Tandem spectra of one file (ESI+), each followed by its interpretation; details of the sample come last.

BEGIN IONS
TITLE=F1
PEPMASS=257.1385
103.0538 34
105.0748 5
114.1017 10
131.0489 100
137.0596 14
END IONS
C13H21O5+; most likely C13H20O5 as [M+H]+. No structure assigned. This scan alone may not settle the call. Estimated probability 0.90. RT 3.0 min.
Fragment ions: 137.0596: C8H9O2+ | 131.0489: C9H7O+ | 103.0538: C8H7+
Candidates for C13H20O5 [M+H]+, with the chance of each: 2-[4-(3-Hydroxypropyl)-2-methoxyphenoxy]-1,3-propanediol, COc1cc(CCCO)ccc1OC(CO)CO, p=0.31 | COc1cc(CCC(O)CC(O)CO)ccc1O (in silico), p=0.06 | 6-(3-hydroxy-4-methoxyphenyl)hexane-1,2,4-triol, COc1ccc(CCC(O)CC(O)CO)cc1O, p=0.03 | not listed, p=0.60

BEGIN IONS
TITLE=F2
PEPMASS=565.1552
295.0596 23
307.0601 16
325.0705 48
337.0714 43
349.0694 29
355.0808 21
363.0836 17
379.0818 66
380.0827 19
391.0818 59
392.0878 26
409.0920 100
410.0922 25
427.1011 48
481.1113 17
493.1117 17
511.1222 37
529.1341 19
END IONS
The ion is C26H29O14+. RT 3.5 min.

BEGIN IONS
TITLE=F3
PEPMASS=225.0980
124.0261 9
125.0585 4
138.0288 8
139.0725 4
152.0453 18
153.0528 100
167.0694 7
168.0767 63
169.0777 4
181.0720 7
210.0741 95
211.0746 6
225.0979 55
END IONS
Tentatively Theacrine, Cn1c(=O)c2c(n(C)c1=O)n(C)c(=O)n2C (C9H12N4O3, [M+H]+). Likely class: Imidazopyrimidines. Estimated probability 0.58. RT 1.8 min.
Fragment ions: 225.0979: C9H13N4O3+ precursor | 210.0741: C8H10N4O3+• | 181.0720: C7H9N4O2+ (loss of C2H4O) | 168.0767: C7H10N3O2+ (loss of C2H3NO) | 153.0528: C6H7N3O2+• | 152.0453: C6H6N3O2+ (loss of C3H7NO) | 138.0288: C5H4N3O2+ (loss of C4H9NO)
Candidates for C9H12N4O3 [M+H]+, with the chance of each: Theacrine, Cn1c(=O)c2c(n(C)c1=O)n(C)c(=O)n2C, p=0.58 | 8-methoxy-1,3,7-trimethylpurine-2,6-dione, COc1nc2c(c(=O)n(C)c(=O)n2C)n1C, p=0.08 | 8-methoxy-1,3,9-trimethylpurine-2,6-dione, COc1nc2c(=O)n(C)c(=O)n(C)c2n1C, p=0.06 | 7-hydroxy-3,5,8-trimethyl-1H-pteridine-2,4-dione, CN1C=C(O)N(C)c2[nH]c(=O)n(C)c(=O)c21, p=0.04 | not listed, p=0.24

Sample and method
Source given for the study: food metagenome
Mass spectrometer: maXis
Sample: extract: ethanol; method: C18 reversed-phase UHPLC, maXis Impact, positive mode; material: Green tea
Data set: Sytem wide MS class 2018 FoodOmics - Full
Keywords: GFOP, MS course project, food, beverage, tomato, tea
